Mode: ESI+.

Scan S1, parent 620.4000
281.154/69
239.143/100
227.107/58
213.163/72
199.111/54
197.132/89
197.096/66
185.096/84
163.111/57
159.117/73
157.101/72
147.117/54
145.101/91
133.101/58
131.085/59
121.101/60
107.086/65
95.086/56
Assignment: Ion formula probably C39H55O6+. What was isolated is the M+1 isotope of that ion. Retention 382 s.

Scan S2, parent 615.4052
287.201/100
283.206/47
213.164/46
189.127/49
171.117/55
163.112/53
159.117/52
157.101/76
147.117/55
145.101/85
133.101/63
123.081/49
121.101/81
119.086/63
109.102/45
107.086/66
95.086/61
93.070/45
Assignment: Low-mass fragments fit 171.117 C13H15+, 157.101 C12H13+, 123.081 C8H11O+, 119.086 C9H11+, 109.102 C8H13+, 107.086 C8H11+, 95.086 C7H11+, 93.070 C7H9+. Retention 384 s.

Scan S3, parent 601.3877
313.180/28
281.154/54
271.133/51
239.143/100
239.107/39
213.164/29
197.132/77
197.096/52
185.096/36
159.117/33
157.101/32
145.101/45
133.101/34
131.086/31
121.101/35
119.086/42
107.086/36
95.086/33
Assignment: Low-mass fragments fit 157.101 C12H13+, 131.086 C10H11+, 119.086 C9H11+, 107.086 C8H11+, 95.086 C7H11+. Retention 386 s.

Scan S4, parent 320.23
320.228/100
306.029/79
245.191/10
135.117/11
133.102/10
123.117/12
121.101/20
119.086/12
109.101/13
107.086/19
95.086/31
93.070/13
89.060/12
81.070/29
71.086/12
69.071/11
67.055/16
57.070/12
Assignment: Ion formula probably C20H31O3+. What was isolated is the M+1 isotope of that ion. Retention 387 s.

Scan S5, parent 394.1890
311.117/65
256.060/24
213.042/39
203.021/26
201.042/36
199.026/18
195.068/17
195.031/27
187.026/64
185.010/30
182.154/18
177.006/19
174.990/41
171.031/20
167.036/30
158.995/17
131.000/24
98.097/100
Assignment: Low-mass fragments fit 98.097 C6H12N+. Retention 387 s.

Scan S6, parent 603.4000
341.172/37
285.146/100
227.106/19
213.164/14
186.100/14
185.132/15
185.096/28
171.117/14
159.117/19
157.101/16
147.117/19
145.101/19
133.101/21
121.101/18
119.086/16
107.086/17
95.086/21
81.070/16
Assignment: Low-mass fragments fit 171.117 C13H15+, 157.101 C12H13+, 119.086 C9H11+, 107.086 C8H11+, 95.086 C7H11+, 81.070 C6H9+. Retention 390 s.

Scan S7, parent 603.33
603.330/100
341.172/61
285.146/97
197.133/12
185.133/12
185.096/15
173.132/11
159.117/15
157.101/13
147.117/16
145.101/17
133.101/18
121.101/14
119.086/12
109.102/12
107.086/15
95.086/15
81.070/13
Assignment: Low-mass fragments fit 173.132 C13H17+, 157.101 C12H13+, 119.086 C9H11+, 109.102 C8H13+, 107.086 C8H11+, 95.086 C7H11+, 81.070 C6H9+. Retention 391 s.

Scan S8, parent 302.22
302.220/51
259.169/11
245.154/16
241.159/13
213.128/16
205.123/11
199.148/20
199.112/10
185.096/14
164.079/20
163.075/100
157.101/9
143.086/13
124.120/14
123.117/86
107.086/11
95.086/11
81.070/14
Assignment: Low-mass fragments fit 123.117 C9H15+, 107.086 C8H11+, 95.086 C7H11+, 81.070 C6H9+. Retention 393 s.

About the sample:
Species: Euphorbiaceae
Acquired on: Q-Exactive Plus
Preparation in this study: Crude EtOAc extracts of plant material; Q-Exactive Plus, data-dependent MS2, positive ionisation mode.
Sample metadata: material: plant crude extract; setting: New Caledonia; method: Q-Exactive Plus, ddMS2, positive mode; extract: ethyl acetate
Project: New Caledonian Euphorbiaceae part1
